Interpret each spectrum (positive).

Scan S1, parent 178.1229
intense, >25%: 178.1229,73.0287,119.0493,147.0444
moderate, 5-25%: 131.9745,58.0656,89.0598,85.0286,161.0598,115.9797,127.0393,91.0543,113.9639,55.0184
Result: Best ion formula, uncertain: C11H16NO+. Some main peaks are unassigned, so the spectrum may be mixed. RT 0.2 min.

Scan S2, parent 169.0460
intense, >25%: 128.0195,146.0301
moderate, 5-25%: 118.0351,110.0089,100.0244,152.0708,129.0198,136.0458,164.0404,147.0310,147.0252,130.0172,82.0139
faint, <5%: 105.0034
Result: Probably not a sample metabolite as such: magnesium adduct ion, MgC5H9N2O3+. A better scan would help confirm this. Confidence 0.91. RT 0.2 min.

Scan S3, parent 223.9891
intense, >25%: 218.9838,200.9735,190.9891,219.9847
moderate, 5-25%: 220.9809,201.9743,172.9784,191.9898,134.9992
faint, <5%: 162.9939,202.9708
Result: Reads as metal adduct ion. Confidence 0.58. RT 0.2 min.

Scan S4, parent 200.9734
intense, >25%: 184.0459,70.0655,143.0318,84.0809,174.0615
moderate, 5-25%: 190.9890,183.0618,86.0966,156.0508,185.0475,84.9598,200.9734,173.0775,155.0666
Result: No annotation. RT 0.2 min.

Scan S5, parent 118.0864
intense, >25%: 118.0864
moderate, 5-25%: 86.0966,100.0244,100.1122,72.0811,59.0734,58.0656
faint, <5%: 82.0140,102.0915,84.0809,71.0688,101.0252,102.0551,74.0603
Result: The ion is C5H12NO2+. RT 0.2 min.

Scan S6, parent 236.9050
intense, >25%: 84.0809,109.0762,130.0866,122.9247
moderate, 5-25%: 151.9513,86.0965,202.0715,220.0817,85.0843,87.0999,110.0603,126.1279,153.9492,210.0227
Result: No confident match or formula. RT 0.2 min.

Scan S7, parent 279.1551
intense, >25%: 112.8959,84.0809 [C5H10N+],128.0709 [C6H10NO2+],212.8523,130.0866 [C6H12NO2+],225.1236 [C11H17N2O3+ loss of 3 H2O],195.9778,279.1554 [C11H23N2O6+ precursor]
moderate, 5-25%: 81.0337 [C5H5O+],212.8426,243.1341 [C11H19N2O4+ loss of 2 H2O],196.8782,122.9247,147.1131 [C6H15N2O2+]
Result: Ion C11H23N2O6+, likely [M+H]+ of C11H22N2O6; structure open. Likely class: Carboxylic acids and derivatives. Confidence 0.97. RT 0.2 min.
Chance of each structure for C11H22N2O6 [M+H]+: NC(CCCCNCC(=O)C(O)C(O)CO)C(=O)O 0.43 | NC(CCCCNCC1(O)OCC(O)C1O)C(=O)O 0.11 | something else 0.46

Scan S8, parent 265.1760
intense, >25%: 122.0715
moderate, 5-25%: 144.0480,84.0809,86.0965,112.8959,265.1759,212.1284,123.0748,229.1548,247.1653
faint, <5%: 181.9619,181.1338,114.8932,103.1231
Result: Ion C11H25N2O5+, likely [M+H]+ of C11H24N2O5; structure open. RT 0.2 min.

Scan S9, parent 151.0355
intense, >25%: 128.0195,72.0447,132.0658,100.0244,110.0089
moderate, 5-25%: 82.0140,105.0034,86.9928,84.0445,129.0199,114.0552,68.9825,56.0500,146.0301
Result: Probably not a sample metabolite as such: magnesium adduct ion, MgC5H7N2O2+. A better scan would help confirm this. Confidence 0.77. RT 0.2 min.

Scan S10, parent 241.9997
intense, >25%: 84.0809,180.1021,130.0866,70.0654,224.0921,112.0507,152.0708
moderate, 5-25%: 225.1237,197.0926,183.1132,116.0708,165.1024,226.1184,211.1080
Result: Reads as inorganic or metal-containing ion. A better scan would help confirm this. Confidence 0.78. RT 0.3 min.

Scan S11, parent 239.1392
intense, >25%: 84.0809 [C5H10N+],130.0866 [C6H12NO2+],110.0602 [C6H8NO+],239.1391 [C12H19N2O3+ precursor]
moderate, 5-25%: 86.0965 [C5H12N+],70.0654 [C4H8N+],85.0843,109.0762 [C6H9N2+]
faint, <5%: 120.9664,194.0817 [C10H12NO3+ loss of C2H7N],131.0898,114.0664,149.1075
Result: Ion C12H19N2O3+, likely [M+H]+ of C12H18N2O3; structure open. Likely class: Carboxylic acids and derivatives. Confidence 0.76. RT 0.3 min.
Chance of each structure for C12H18N2O3 [M+H]+: 2-amino-6-(2-methyl-4-oxopyridin-1-yl)hexanoic acid, Cc1cc(=O)ccn1CCCCC(N)C(=O)O 0.19 | NC(CCCCNc1ccc(O)cc1)C(=O)O (in silico) 0.09 | something else 0.72

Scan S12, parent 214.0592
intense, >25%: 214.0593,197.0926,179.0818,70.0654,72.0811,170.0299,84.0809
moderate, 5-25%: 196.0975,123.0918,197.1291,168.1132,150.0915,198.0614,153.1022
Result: Best ion formula, uncertain: C6H13KN3O3+. A better scan would help confirm this. RT 0.3 min.

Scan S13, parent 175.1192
intense, >25%: 159.0764,70.0654 [C4H8N+],113.0711 [C5H9N2O+ loss of CH6N2O],116.0708 [C5H10NO2+ (piece *CCCC(N)C(=O)O)],175.1192 [C6H15N4O2+ precursor],60.0561,115.0868 [C5H11N2O+ loss of CH4N2O]
moderate, 5-25%: 114.0551 [C5H8NO2+ loss of CH7N3],130.0977 [C5H12N3O+ loss of CH3NO],158.0924 [C6H12N3O2+ loss of NH3],84.0809 [C5H10N+ loss of CH5N3O2],72.0811 [C4H10N+],130.0866,140.1072
Result: Likely Arginine, NC(N)=NCCCC(N)C(=O)O (C6H14N4O2, [M+H]+). Likely class: Carboxylic acids and derivatives. Confidence 0.90. RT 0.3 min.
Chance of each structure for C6H14N4O2 [M+H]+: Arginine, NC(N)=NCCCC(N)C(=O)O 0.90 | something else 0.10

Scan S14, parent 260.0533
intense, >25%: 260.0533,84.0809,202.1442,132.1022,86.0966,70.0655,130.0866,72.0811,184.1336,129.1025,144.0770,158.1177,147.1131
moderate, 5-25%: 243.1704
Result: Best ion formula, uncertain: C6H15NO8P+. A better scan would help confirm this. RT 0.3 min.

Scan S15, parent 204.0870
intense, >25%: 138.0553 [C7H8NO2+ loss of CH6O3],126.0552 [C6H8NO2+ loss of C2H6O3],144.0658 [C6H10NO3+ loss of C2H4O2],84.0809 [C5H10N+]
moderate, 5-25%: 84.0445 [C4H6NO+],130.0866 [C6H12NO2+ loss of C2H2O3],70.0655 [C4H8N+],116.0708 [C5H10NO2+ loss of C3H4O3],186.0764 [C8H12NO4+ loss of H2O],168.0656 [C8H10NO3+ loss of 2 H2O],102.0915 [C5H12NO+],98.0601 [C5H8NO+],72.0811 [C4H10N+],60.0448 [C2H6NO+]
Result: [M+H-H2O]+ of C8H15NO6; probably N-acetylglucosamine, CC(=O)NC1C(O)OC(CO)C(O)C1O or a near isomer. Likely class: Organooxygen compounds. Confidence 0.75. RT 0.3 min.
Chance of each structure for C8H15NO6 [M+H-H2O]+: N-acetylglucosamine, CC(=O)NC1C(O)OC(CO)C(O)C1O 0.43 | N-Acetyl-D-Mannosamine, CC(=O)NC(C=O)C(O)C(O)C(O)CO 0.05 | CC(=O)NC1C(O)C(O)OC(CO)C1O 0.04 | something else 0.48

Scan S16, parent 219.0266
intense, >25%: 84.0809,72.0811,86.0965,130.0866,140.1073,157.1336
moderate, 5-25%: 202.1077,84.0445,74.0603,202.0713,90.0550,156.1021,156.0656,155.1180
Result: Low-mass fragments fit 90.0550 C3H8NO2+, 84.0445 C4H6NO+, 74.0603 C3H8NO+. RT 0.3 min.

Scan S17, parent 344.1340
intense, >25%: 326.1235 [C15H20NO7+ loss of H2O],308.1129 [C15H18NO6+ loss of 2 H2O],280.1180 [C14H18NO5+ loss of CH2O2 + H2O],165.0547 [C9H9O3+],129.1024,182.0815 [C9H12NO3+],84.0809 [C5H10N+],136.0760 [C8H10NO+],148.0759 [C9H10NO+]
moderate, 5-25%: 116.0708 [C5H10NO2+],260.0918 [C14H14NO4+ loss of CH8O4],70.0654 [C4H8N+],327.1266,158.0812 [C7H12NO3+]
Result: [M+H]+ of C15H21NO8; probably N-Fructosyl tyrosine, O=C(O)C(Cc1ccc(O)cc1)NCC1(O)OC(CO)C(O)C1O or a near isomer. Likely class: Carboxylic acids and derivatives. Confidence 0.79. RT 0.4 min.
Chance of each structure for C15H21NO8 [M+H]+: N-(1-deoxy-fructopyranos-1-yl)-tyrosine betaine, O=C(O)C(Cc1ccc(O)cc1)NCC1(O)OCC(O)C(O)C1O 0.18 | N-Fructosyl tyrosine, O=C(O)C(Cc1ccc(O)cc1)NCC1(O)OC(CO)C(O)C1O 0.17 | O=C(O)C(Cc1ccc(O)cc1)NCC(=O)C(O)C(O)C(O)CO 0.03 | something else 0.62

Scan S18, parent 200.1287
intense, >25%: 200.1285 [C10H18NO3+ precursor],86.0965 [C5H12N+],142.1229 [C8H16NO+ loss of C2H2O2],70.0655 [C4H8N+],182.0927,182.1179 [C10H16NO2+ loss of H2O],72.0811 [C4H10N+],154.0976,154.1228 [C9H16NO+ loss of CH2O2],142.0865 [C7H12NO2+ loss of C3H6O],86.0602 [C4H8NO+]
moderate, 5-25%: 182.0815,114.0664,172.0819
Result: Ion C10H18NO3+, likely [M+H]+ of C10H17NO3; structure open. Confidence 0.74. RT 0.4 min.

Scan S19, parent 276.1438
intense, >25%: 258.1337 [C12H20NO5+ loss of H2O],230.1388 [C11H20NO4+ loss of CH2O2],276.1441 [C12H22NO6+ precursor],138.0553 [C7H8NO2+],86.0965 [C5H12N+],132.1022 [C6H14NO2+],88.0394 [C3H6NO2+],212.1284 [C11H18NO3+ loss of CH2O2 + H2O]
moderate, 5-25%: 84.0809 [C5H10N+],210.1128 [C11H16NO3+ loss of CH6O3],126.0552 [C6H8NO2+],223.1442,72.0811 [C4H10N+],97.0285 [C5H5O2+]
Result: The ion is C12H22NO6+. Likely class: Carboxylic acids and derivatives. A better scan would help confirm this. Confidence 0.93. RT 0.4 min.
Chance of each structure for C12H23NO7 [M+H-H2O]+: CC(C)CC(NCC(=O)C(O)C(O)C(O)CO)C(=O)O 0.12 | something else 0.88

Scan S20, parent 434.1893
intense, >25%: 434.1892 [C17H32N5O4S2+ precursor],169.0974 [C8H13N2O2+],201.0696,72.0811 [C4H10N+]
moderate, 5-25%: 127.0869 [C6H11N2O+],323.1569 [C12H27N4O2S2+],70.0654 [C4H8N+],84.0809 [C5H10N+],86.0966 [C5H12N+],112.0395 [C5H6NO2+],121.0650 [C8H9O+],132.1023 [C6H14NO2+],416.1790 [C17H30N5O3S2+ loss of H2O],240.1710 [C12H22N3O2+]
Result: Ion C17H32N5O4S2+, likely [M+H]+ of C17H31N5O4S2; structure open. Likely class: Carboxylic acids and derivatives. Confidence 0.85. RT 0.4 min.

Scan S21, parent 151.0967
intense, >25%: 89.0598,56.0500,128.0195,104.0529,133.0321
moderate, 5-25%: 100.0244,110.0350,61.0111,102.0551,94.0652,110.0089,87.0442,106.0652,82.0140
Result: The ion is C6H15O4+. A better scan would help confirm this. Some main peaks are unassigned, so the spectrum may be mixed. RT 0.4 min.

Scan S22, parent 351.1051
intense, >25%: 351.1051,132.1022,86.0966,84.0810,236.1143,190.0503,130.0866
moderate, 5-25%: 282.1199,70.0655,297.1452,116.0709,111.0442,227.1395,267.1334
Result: Low-mass fragments fit 132.1022 C6H14NO2+, 130.0866 C6H12NO2+, 116.0709 C5H10NO2+, 111.0442 C6H7O2+, 86.0966 C5H12N+, 84.0810 C5H10N+, 70.0655 C4H8N+. RT 0.4 min.

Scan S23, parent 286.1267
intense, >25%: 286.1265 [C11H21NNaO6+ precursor],211.1080,70.0655 [C4H8N+],153.0409,269.1132,84.0809 [C5H10N+],116.0708 [C5H10NO2+],196.0952 [C8H15NNaO3+ loss of C3H6O3],241.1184,125.0713,140.0710 [C7H10NO2+]
moderate, 5-25%: 269.1499,143.0819,72.0811 [C4H10N+]
Result: The ion is C11H21NNaO6+. Another ion of the same compound would help confirm this. Confidence 0.96. RT 0.4 min.

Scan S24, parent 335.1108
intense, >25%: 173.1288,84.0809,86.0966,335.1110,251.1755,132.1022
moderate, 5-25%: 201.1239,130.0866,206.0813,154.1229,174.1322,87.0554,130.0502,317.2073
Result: Low-mass fragments fit 173.1288 C8H17N2O2+, 154.1229 C9H16NO+, 132.1022 C6H14NO2+, 130.0866 C6H12NO2+, 130.0502 C5H8NO3+, 87.0554 C3H7N2O+, 86.0966 C5H12N+, 84.0809 C5H10N+. RT 0.4 min.

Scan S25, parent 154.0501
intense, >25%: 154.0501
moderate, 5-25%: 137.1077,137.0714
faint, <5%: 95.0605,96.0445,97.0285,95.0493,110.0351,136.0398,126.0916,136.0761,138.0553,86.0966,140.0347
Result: Ion C7H8NO3+, likely [M+H]+ of C7H7NO3; structure open. RT 0.5 min.

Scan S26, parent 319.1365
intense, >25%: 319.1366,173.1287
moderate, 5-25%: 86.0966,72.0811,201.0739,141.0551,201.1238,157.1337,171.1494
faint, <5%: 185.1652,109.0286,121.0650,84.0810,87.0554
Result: Low-mass fragments fit 173.1287 C8H17N2O2+, 171.1494 C9H19N2O+, 157.1337 C8H17N2O+, 141.0551 C7H9O3+, 121.0650 C8H9O+, 109.0286 C6H5O2+, 87.0554 C3H7N2O+, 86.0966 C5H12N+, 84.0810 C5H10N+, 72.0811 C4H10N+. Formula candidates: C10H19N6O6+, score 0.22. RT 0.5 min.

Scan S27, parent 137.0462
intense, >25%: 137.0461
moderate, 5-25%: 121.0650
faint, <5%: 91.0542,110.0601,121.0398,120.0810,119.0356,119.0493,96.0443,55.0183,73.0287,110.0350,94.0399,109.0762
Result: Ion C5H5N4O+, likely [M+H]+ of C5H4N4O; structure open. RT 0.5 min.

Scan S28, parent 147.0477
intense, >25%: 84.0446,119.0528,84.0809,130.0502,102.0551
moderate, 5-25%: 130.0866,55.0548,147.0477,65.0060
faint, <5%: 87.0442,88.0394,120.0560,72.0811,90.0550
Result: Precursor loses CO to 119.0528. Low-mass fragments fit 84.0446 C4H6NO+, 55.0548 C4H7+. RT 0.5 min.

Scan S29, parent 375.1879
intense, >25%: 86.0966 [C5H12N+],200.1399 [C9H18N3O2+],120.0810 [C8H10N+],118.0865 [C5H12NO2+],72.0811 [C4H10N+],134.0450 [C4H8NO4+],84.0810 [C5H10N+],84.0445 [C4H6NO+],197.1287 [C10H17N2O2+]
moderate, 5-25%: 166.0864 [C9H12NO2+],183.1133 [C9H15N2O2+],102.0550 [C4H8NO2+],215.1392 [C10H19N2O3+],70.0655 [C4H8N+]
Result: [M+H]+ of C15H26N4O7; a weak lead is Leu-Asp-Gln, CC(C)CC(N)C(=O)NC(CC(=O)O)C(=O)NC(CCC(N)=O)C(=O)O or something close to it. Confidence 0.52. RT 0.5 min.

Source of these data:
Source: Homo sapiens
Instrument: Q Exactive
Study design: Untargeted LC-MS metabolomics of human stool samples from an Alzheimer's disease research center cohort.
Sample metadata: material: stool
Project: U19 Stanford ADRC Samples
